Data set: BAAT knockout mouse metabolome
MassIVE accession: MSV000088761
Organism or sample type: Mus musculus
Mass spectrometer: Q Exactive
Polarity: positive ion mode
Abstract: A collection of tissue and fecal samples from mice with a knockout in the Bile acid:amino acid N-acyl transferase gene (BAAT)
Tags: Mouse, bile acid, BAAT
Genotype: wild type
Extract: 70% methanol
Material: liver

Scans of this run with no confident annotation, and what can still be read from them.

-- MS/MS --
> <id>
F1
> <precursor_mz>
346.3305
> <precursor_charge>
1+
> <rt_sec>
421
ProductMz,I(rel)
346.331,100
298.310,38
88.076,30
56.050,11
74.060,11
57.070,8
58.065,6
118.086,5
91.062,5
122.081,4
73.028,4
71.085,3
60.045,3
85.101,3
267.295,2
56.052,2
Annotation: [M+H]+ of C20H43NO3; a weak lead is N,N-bis(2-hydroxyethyl)hexadecan-1-amine oxide, CCCCCCCCCCCCCCCC[N+]([O-])(CCO)CCO or something close to it. Class: Organonitrogen compounds.
Possible structures for C20H43NO3 [M+H]+ (probability): N,N-bis(2-hydroxyethyl)hexadecan-1-amine oxide, CCCCCCCCCCCCCCCC[N+]([O-])(CCO)CCO (0.60) | none of these (0.40)
Annotated peaks: 346.331: C20H44NO3+ (precursor) | 298.310: C19H40NO+ (loss of CH4O2) | 122.081: C4H12NO3+ | 118.086: C5H12NO2+ | 88.076: C4H10NO+ | 85.101: C6H13+ | 74.060: C3H8NO+ | 73.028: C3H5O2+ | 71.085: C5H11+ | 60.045: C2H6NO+ | 58.065: C3H8N+ | 57.070: C4H9+ | 56.050: C3H6N+

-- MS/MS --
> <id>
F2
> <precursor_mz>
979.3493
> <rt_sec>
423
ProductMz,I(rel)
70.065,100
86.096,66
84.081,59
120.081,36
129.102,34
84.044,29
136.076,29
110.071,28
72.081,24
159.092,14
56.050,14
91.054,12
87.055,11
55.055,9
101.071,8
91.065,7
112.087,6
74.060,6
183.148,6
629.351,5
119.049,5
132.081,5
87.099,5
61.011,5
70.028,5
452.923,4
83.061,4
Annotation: Small ions: 159.092 C10H11N2+, 136.076 C8H10NO+, 132.081 C9H10N+, 129.102 C6H13N2O+, 120.081 C8H10N+, 112.087 C5H10N3+, 110.071 C5H8N3+, 101.071 C4H9N2O+, 91.054 C7H7+, 87.055 C3H7N2O+, 86.096 C5H12N+, 84.081 C5H10N+, 84.044 C4H6NO+, 74.060 C3H8NO+, 72.081 C4H10N+, 70.065 C4H8N+, 56.050 C3H6N+, 55.055 C4H7+. Commonly read as 136.076 (tyrosine immonium), 120.081 (phenylalanine immonium), 110.071 (histidine immonium), though other structures fit.

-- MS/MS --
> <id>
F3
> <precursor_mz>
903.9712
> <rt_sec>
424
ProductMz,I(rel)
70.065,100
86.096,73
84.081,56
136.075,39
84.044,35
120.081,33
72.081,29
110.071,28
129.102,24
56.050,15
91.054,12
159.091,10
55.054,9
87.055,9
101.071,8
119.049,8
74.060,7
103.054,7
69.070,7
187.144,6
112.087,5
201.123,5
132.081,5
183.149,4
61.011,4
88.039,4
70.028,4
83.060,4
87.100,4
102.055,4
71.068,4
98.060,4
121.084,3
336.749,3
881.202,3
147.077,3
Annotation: Small ions: 159.091 C10H11N2+, 136.075 C8H10NO+, 129.102 C6H13N2O+, 120.081 C8H10N+, 110.071 C5H8N3+, 103.054 C8H7+, 101.071 C4H9N2O+, 91.054 C7H7+, 87.055 C3H7N2O+, 86.096 C5H12N+, 84.081 C5H10N+, 84.044 C4H6NO+, 74.060 C3H8NO+, 72.081 C4H10N+, 70.065 C4H8N+, 69.070 C5H9+, 56.050 C3H6N+, 55.054 C4H7+. Commonly read as 136.075 (tyrosine immonium), 120.081 (phenylalanine immonium), 110.071 (histidine immonium), though other structures fit.

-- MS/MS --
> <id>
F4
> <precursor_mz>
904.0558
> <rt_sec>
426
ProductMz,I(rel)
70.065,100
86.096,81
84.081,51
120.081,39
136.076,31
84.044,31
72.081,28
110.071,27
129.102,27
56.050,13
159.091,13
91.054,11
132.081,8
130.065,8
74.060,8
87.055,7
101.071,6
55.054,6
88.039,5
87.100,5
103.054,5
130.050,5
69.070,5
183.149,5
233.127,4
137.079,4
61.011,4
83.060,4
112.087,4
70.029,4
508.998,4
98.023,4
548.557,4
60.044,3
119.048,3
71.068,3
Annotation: Small ions: 159.091 C10H11N2+, 136.076 C8H10NO+, 132.081 C9H10N+, 130.065 C9H8N+, 129.102 C6H13N2O+, 120.081 C8H10N+, 110.071 C5H8N3+, 103.054 C8H7+, 101.071 C4H9N2O+, 91.054 C7H7+, 88.039 C3H6NO2+, 87.055 C3H7N2O+, 86.096 C5H12N+, 84.081 C5H10N+, 84.044 C4H6NO+, 74.060 C3H8NO+, 72.081 C4H10N+, 70.065 C4H8N+, 56.050 C3H6N+, 55.054 C4H7+. Commonly read as 136.076 (tyrosine immonium), 120.081 (phenylalanine immonium), 110.071 (histidine immonium), though other structures fit.

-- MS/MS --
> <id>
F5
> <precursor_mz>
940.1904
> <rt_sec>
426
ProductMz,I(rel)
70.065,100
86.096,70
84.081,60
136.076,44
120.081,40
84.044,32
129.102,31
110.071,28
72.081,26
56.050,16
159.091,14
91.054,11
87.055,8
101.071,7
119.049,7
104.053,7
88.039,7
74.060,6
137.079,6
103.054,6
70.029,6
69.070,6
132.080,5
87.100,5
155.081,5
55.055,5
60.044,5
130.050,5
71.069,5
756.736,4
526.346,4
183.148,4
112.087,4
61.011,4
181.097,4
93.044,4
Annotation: Small ions: 159.091 C10H11N2+, 136.076 C8H10NO+, 132.080 C9H10N+, 129.102 C6H13N2O+, 120.081 C8H10N+, 110.071 C5H8N3+, 103.054 C8H7+, 101.071 C4H9N2O+, 91.054 C7H7+, 88.039 C3H6NO2+, 87.055 C3H7N2O+, 86.096 C5H12N+, 84.081 C5H10N+, 84.044 C4H6NO+, 74.060 C3H8NO+, 72.081 C4H10N+, 70.065 C4H8N+, 70.029 C3H4NO+, 69.070 C5H9+, 56.050 C3H6N+. Commonly read as 136.076 (tyrosine immonium), 120.081 (phenylalanine immonium), 110.071 (histidine immonium), though other structures fit.

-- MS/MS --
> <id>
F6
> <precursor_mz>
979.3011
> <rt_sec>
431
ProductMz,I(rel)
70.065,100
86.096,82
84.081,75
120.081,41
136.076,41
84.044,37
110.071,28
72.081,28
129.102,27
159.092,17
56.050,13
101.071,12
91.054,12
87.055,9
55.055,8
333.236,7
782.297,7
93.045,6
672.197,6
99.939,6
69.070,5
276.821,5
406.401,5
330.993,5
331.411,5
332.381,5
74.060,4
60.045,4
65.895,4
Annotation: Small ions: 136.076 C8H10NO+, 129.102 C6H13N2O+, 120.081 C8H10N+, 110.071 C5H8N3+, 101.071 C4H9N2O+, 91.054 C7H7+, 87.055 C3H7N2O+, 86.096 C5H12N+, 84.081 C5H10N+, 84.044 C4H6NO+, 72.081 C4H10N+, 70.065 C4H8N+, 69.070 C5H9+, 56.050 C3H6N+, 55.055 C4H7+. Commonly read as 136.076 (tyrosine immonium), 120.081 (phenylalanine immonium), 110.071 (histidine immonium), though other structures fit.

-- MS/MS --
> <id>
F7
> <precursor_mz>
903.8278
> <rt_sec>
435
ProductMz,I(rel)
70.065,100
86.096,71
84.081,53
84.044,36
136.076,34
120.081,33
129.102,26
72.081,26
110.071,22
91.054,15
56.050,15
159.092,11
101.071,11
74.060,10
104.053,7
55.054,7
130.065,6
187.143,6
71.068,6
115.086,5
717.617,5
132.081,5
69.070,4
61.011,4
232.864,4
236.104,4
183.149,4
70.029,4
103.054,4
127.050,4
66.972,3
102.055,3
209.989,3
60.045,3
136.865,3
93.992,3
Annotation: Small ions: 159.092 C10H11N2+, 136.076 C8H10NO+, 130.065 C9H8N+, 129.102 C6H13N2O+, 120.081 C8H10N+, 115.086 C5H11N2O+, 110.071 C5H8N3+, 101.071 C4H9N2O+, 91.054 C7H7+, 86.096 C5H12N+, 84.081 C5H10N+, 84.044 C4H6NO+, 74.060 C3H8NO+, 72.081 C4H10N+, 70.065 C4H8N+, 56.050 C3H6N+, 55.054 C4H7+. Commonly read as 136.076 (tyrosine immonium), 120.081 (phenylalanine immonium), 110.071 (histidine immonium), though other structures fit.

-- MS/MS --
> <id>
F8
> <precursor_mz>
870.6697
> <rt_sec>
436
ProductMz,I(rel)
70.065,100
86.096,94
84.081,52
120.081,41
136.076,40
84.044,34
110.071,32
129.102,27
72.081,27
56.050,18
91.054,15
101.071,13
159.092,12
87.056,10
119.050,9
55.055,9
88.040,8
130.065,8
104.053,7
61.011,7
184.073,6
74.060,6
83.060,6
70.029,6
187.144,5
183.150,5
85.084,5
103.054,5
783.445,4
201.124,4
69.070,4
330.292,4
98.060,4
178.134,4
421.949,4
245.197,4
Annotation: Small ions: 159.092 C10H11N2+, 136.076 C8H10NO+, 130.065 C9H8N+, 129.102 C6H13N2O+, 120.081 C8H10N+, 110.071 C5H8N3+, 101.071 C4H9N2O+, 91.054 C7H7+, 88.040 C3H6NO2+, 87.056 C3H7N2O+, 86.096 C5H12N+, 84.081 C5H10N+, 84.044 C4H6NO+, 83.060 C4H7N2+, 74.060 C3H8NO+, 72.081 C4H10N+, 70.065 C4H8N+, 70.029 C3H4NO+, 56.050 C3H6N+, 55.055 C4H7+. Commonly read as 136.076 (tyrosine immonium), 120.081 (phenylalanine immonium), 110.071 (histidine immonium), though other structures fit.

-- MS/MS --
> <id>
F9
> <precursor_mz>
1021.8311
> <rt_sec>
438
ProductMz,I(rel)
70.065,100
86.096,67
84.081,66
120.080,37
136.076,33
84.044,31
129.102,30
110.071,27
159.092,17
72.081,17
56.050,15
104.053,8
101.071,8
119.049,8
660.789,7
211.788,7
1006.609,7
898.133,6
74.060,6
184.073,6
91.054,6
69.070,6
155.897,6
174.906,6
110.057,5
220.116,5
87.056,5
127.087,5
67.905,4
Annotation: Small ions: 159.092 C10H11N2+, 136.076 C8H10NO+, 129.102 C6H13N2O+, 120.080 C8H10N+, 110.071 C5H8N3+, 101.071 C4H9N2O+, 91.054 C7H7+, 87.056 C3H7N2O+, 86.096 C5H12N+, 84.081 C5H10N+, 84.044 C4H6NO+, 74.060 C3H8NO+, 72.081 C4H10N+, 70.065 C4H8N+, 69.070 C5H9+, 56.050 C3H6N+. Commonly read as 159.092 (tryptophan immonium), 136.076 (tyrosine immonium), 120.080 (phenylalanine immonium), though other structures fit.

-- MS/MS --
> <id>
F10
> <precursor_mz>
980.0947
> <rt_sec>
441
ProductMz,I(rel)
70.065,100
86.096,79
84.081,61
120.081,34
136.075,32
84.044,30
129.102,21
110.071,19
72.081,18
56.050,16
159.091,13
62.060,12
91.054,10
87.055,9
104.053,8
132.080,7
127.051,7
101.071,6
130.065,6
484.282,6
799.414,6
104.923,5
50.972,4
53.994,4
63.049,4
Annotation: Small ions: 159.091 C10H11N2+, 136.075 C8H10NO+, 132.080 C9H10N+, 130.065 C9H8N+, 129.102 C6H13N2O+, 120.081 C8H10N+, 110.071 C5H8N3+, 101.071 C4H9N2O+, 91.054 C7H7+, 87.055 C3H7N2O+, 86.096 C5H12N+, 84.081 C5H10N+, 84.044 C4H6NO+, 72.081 C4H10N+, 70.065 C4H8N+, 62.060 C2H8NO+, 56.050 C3H6N+. Commonly read as 136.075 (tyrosine immonium), 120.081 (phenylalanine immonium), 110.071 (histidine immonium), though other structures fit.

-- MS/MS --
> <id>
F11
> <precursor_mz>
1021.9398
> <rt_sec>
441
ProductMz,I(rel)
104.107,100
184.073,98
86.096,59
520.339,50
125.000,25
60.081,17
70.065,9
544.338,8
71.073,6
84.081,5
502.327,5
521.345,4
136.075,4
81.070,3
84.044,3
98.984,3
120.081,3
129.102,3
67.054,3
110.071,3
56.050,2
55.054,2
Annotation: Small ions: 104.107 C5H14NO+, 86.096 C5H12N+, 84.081 C5H10N+, 70.065 C4H8N+, 60.081 C3H10N+. Commonly read as 104.107 (choline), though other structures fit.

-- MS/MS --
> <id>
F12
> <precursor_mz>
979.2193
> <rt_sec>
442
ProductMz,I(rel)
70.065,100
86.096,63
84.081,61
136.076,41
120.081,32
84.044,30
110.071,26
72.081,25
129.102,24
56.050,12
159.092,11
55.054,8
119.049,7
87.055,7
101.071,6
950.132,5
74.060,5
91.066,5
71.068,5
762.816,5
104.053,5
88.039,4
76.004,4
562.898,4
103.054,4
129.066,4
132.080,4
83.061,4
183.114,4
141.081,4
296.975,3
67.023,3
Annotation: Small ions: 159.092 C10H11N2+, 136.076 C8H10NO+, 129.102 C6H13N2O+, 120.081 C8H10N+, 110.071 C5H8N3+, 101.071 C4H9N2O+, 87.055 C3H7N2O+, 86.096 C5H12N+, 84.081 C5H10N+, 84.044 C4H6NO+, 74.060 C3H8NO+, 72.081 C4H10N+, 70.065 C4H8N+, 56.050 C3H6N+, 55.054 C4H7+. Commonly read as 136.076 (tyrosine immonium), 120.081 (phenylalanine immonium), 110.071 (histidine immonium), though other structures fit.

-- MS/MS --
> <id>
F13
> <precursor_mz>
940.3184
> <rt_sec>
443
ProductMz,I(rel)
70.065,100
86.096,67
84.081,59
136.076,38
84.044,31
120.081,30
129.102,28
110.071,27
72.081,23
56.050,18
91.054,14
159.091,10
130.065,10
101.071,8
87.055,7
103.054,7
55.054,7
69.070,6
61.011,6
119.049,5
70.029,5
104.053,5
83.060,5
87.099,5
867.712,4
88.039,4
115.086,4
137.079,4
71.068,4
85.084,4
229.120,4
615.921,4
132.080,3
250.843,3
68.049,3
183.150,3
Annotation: Small ions: 159.091 C10H11N2+, 136.076 C8H10NO+, 130.065 C9H8N+, 129.102 C6H13N2O+, 120.081 C8H10N+, 110.071 C5H8N3+, 103.054 C8H7+, 101.071 C4H9N2O+, 91.054 C7H7+, 87.055 C3H7N2O+, 86.096 C5H12N+, 84.081 C5H10N+, 84.044 C4H6NO+, 83.060 C4H7N2+, 72.081 C4H10N+, 70.065 C4H8N+, 70.029 C3H4NO+, 69.070 C5H9+, 56.050 C3H6N+, 55.054 C4H7+. Commonly read as 136.076 (tyrosine immonium), 120.081 (phenylalanine immonium), 110.071 (histidine immonium), though other structures fit.

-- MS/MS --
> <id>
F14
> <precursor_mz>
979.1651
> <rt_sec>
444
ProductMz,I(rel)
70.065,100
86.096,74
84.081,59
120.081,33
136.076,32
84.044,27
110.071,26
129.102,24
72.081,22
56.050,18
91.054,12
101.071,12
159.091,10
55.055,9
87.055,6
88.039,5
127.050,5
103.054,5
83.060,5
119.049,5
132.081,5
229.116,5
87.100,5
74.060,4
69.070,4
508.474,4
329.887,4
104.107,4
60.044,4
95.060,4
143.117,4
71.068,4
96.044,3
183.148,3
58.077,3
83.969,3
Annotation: Small ions: 159.091 C10H11N2+, 136.076 C8H10NO+, 129.102 C6H13N2O+, 127.050 C5H7N2O2+, 120.081 C8H10N+, 110.071 C5H8N3+, 103.054 C8H7+, 101.071 C4H9N2O+, 91.054 C7H7+, 88.039 C3H6NO2+, 87.055 C3H7N2O+, 86.096 C5H12N+, 84.081 C5H10N+, 84.044 C4H6NO+, 83.060 C4H7N2+, 72.081 C4H10N+, 70.065 C4H8N+, 56.050 C3H6N+, 55.055 C4H7+. Commonly read as 136.076 (tyrosine immonium), 120.081 (phenylalanine immonium), 110.071 (histidine immonium), though other structures fit.

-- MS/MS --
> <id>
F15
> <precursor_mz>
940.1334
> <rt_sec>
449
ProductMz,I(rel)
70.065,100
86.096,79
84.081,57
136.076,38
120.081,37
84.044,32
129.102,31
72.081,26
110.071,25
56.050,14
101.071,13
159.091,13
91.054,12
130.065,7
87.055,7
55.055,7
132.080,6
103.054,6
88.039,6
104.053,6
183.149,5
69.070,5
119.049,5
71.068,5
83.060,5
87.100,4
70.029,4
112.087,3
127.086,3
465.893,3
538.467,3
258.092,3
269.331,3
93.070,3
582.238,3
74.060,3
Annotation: Small ions: 159.091 C10H11N2+, 136.076 C8H10NO+, 132.080 C9H10N+, 130.065 C9H8N+, 129.102 C6H13N2O+, 120.081 C8H10N+, 110.071 C5H8N3+, 103.054 C8H7+, 101.071 C4H9N2O+, 91.054 C7H7+, 88.039 C3H6NO2+, 87.055 C3H7N2O+, 86.096 C5H12N+, 84.081 C5H10N+, 84.044 C4H6NO+, 72.081 C4H10N+, 70.065 C4H8N+, 69.070 C5H9+, 56.050 C3H6N+, 55.055 C4H7+. Commonly read as 136.076 (tyrosine immonium), 120.081 (phenylalanine immonium), 110.071 (histidine immonium), though other structures fit.

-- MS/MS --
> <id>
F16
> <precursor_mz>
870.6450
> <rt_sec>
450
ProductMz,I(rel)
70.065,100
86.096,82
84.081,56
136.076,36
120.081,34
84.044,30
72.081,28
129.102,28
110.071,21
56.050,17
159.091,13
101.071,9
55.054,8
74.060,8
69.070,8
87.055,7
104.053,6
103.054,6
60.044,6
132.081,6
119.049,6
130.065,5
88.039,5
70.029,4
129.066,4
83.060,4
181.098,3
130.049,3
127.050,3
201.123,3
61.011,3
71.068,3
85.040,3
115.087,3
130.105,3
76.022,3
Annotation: Small ions: 159.091 C10H11N2+, 136.076 C8H10NO+, 132.081 C9H10N+, 130.065 C9H8N+, 129.102 C6H13N2O+, 120.081 C8H10N+, 110.071 C5H8N3+, 103.054 C8H7+, 101.071 C4H9N2O+, 87.055 C3H7N2O+, 86.096 C5H12N+, 84.081 C5H10N+, 84.044 C4H6NO+, 74.060 C3H8NO+, 72.081 C4H10N+, 70.065 C4H8N+, 69.070 C5H9+, 60.044 C2H6NO+, 56.050 C3H6N+, 55.054 C4H7+. Commonly read as 136.076 (tyrosine immonium), 120.081 (phenylalanine immonium), 110.071 (histidine immonium), though other structures fit.
